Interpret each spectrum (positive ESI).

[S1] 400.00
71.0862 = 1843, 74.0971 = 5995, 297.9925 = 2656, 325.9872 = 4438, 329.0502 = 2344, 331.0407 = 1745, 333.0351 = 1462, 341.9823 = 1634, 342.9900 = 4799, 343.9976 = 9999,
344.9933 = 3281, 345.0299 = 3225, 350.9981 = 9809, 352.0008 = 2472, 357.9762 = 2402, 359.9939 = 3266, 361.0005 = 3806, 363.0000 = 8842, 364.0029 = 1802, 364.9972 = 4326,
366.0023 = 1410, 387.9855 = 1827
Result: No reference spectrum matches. No formula scored well. Small ions: 74.0971 C4H12N+. Eluted at 6.7 min.

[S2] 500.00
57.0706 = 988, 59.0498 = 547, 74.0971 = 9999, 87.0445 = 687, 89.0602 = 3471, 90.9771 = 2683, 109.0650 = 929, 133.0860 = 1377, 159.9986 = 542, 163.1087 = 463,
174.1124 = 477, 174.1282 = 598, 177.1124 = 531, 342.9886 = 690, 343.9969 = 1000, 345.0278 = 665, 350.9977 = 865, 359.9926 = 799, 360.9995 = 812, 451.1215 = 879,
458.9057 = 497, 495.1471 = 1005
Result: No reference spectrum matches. No formula scored well. Small ions: 174.1282 C12H16N+, 133.0860 C6H13O3+, 109.0650 C7H9O+, 89.0602 C4H9O2+, 87.0445 C4H7O2+, 74.0971 C4H12N+. Commonly read as 89.0602 (polyethylene glycol unit), though other structures fit. Eluted at 6.7 min.

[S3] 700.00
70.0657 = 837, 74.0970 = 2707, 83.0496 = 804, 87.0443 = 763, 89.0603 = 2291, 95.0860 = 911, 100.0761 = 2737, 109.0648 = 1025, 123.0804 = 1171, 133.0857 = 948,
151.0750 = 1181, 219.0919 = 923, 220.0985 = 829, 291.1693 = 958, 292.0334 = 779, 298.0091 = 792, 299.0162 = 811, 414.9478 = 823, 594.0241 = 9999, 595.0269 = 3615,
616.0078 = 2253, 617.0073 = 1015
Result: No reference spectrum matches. No formula scored well. Small ions: 133.0857 C6H13O3+, 123.0804 C8H11O+, 109.0648 C7H9O+, 100.0761 C5H10NO+, 95.0860 C7H11+, 89.0603 C4H9O2+, 87.0443 C4H7O2+, 83.0496 C5H7O+, 74.0970 C4H12N+, 70.0657 C4H8N+. Commonly read as 89.0603 (polyethylene glycol unit), though other structures fit. Eluted at 6.7 min.

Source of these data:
Instrument: Q Exactive HF
Preparation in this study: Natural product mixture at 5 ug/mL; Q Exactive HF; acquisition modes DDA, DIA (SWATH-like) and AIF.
Material: mixture of natural product standards
Method: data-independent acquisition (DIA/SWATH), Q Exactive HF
Run type: standard
Dose: 5 ug/mL
Dataset: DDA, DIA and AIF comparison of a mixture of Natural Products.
